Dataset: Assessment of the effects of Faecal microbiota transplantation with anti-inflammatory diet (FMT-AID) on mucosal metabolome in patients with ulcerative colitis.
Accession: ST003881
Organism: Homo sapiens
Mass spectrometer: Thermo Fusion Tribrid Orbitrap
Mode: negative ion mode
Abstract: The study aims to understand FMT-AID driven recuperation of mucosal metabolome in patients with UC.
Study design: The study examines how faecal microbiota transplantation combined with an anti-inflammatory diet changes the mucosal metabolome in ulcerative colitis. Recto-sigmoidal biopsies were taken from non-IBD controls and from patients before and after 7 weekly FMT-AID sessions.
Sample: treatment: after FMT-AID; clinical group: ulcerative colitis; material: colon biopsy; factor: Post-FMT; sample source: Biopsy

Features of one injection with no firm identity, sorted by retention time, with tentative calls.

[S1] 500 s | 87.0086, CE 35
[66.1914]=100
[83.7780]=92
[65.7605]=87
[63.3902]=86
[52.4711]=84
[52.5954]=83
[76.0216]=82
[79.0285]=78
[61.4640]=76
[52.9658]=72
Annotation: The ion is C3H3O3-. Possibly formed in the source. Much of the strong signal is not assigned to this ion.

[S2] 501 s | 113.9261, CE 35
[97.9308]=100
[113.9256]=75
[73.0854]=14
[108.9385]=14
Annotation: Likely inorganic or metal-containing ion. This scan alone may not settle the call. (p = 0.76)

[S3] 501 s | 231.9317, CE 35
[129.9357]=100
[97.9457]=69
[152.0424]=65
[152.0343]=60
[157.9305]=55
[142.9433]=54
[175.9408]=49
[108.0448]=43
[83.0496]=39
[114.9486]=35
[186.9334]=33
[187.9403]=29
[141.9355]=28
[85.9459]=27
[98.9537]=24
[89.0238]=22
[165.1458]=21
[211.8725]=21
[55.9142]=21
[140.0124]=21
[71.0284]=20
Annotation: Likely inorganic or metal-containing ion. (p = 0.80)

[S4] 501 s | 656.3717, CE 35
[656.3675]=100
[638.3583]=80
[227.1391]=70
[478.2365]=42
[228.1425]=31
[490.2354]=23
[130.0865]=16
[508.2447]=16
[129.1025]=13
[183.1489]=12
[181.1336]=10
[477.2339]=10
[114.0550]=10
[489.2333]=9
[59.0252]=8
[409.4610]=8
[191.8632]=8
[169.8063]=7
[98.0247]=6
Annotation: Neutral losses: H2O to 638.3583. No confident formula. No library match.

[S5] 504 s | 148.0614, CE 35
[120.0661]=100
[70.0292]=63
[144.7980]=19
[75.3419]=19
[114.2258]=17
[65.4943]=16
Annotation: Tentative composition C5H10NO4-. (p = 0.64).
Chance of each structure for C5H11NO4 [M-H]-: 0.19 N-[1,3-dihydroxy-2-(hydroxymethyl)propan-2-yl]formamide, O=CNC(CO)(CO)CO; 0.04 N-(2,3,4-trihydroxybutyl)formamide, O=CNCC(O)C(O)CO; 0.77 something else
Peaks: 70.0292: C3H4NO- loss of C2H6O3; 120.0661: C4H10NO3- loss of CO

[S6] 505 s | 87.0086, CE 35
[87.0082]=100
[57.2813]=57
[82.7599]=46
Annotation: The ion is C3H3O3-. Possibly formed in the source. Much of the strong signal is not assigned to this ion.

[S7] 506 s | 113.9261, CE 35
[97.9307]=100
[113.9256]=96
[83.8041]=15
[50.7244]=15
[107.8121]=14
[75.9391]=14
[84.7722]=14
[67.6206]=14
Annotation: Likely inorganic or metal-containing ion. (p = 0.80)

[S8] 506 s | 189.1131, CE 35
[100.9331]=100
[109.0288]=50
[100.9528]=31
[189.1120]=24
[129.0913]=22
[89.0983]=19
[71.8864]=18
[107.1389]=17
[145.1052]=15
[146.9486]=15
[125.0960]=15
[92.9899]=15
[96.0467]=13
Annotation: The ion is C9H17O4-. This scan alone may not settle the call. Much of the strong signal is not assigned to this ion.

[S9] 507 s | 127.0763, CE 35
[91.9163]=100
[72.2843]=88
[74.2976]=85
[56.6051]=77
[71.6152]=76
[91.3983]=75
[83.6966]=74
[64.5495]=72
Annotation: Tentative composition C7H11O2-. This scan alone may not settle the call. The spectrum may be mixed.

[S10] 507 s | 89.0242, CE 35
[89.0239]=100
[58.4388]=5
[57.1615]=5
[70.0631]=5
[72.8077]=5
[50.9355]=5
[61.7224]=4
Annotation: Tentative composition C3H5O3-. This scan alone may not settle the call.

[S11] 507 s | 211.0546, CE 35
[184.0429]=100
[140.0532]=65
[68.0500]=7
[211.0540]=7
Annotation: The ion is C9H11N2O2S-. This scan alone may not settle the call. (p = 0.96).
Peaks: 68.0500: C4H6N-; 140.0532: C7H10NS- loss of C2HNO2; 184.0429: C8H10NO2S- loss of HCN; 211.0540: precursor

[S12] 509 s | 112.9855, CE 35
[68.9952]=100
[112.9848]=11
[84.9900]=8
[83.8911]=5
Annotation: [M-H]- of C2HF3O2; best candidate, uncertain: Trifluoroacetic acid, O=C(O)C(F)(F)F. Likely class: Carboxylic acids and derivatives. (p = 0.60).
Chance of each structure for C2HF3O2 [M-H]-: 0.60 Trifluoroacetic acid, O=C(O)C(F)(F)F; 0.40 something else
Peaks: 68.9952: CF3- loss of CO2; 84.9900: CF3O- loss of CO; 112.9848: precursor

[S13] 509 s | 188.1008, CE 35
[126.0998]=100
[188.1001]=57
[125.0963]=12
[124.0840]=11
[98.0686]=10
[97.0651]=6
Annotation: Tentative composition C9H15O4-. What was isolated is the M+1 isotope of that ion.

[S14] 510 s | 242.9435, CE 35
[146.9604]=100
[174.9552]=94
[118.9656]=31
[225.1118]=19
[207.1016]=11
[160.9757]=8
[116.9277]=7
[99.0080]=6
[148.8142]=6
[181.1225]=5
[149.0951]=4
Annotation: Likely inorganic or metal-containing ion. This scan alone may not settle the call. (p = 0.78)

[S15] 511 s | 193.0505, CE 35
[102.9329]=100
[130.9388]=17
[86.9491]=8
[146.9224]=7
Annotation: Tentative composition C10H9O4-. Much of the strong signal is not assigned to this ion.
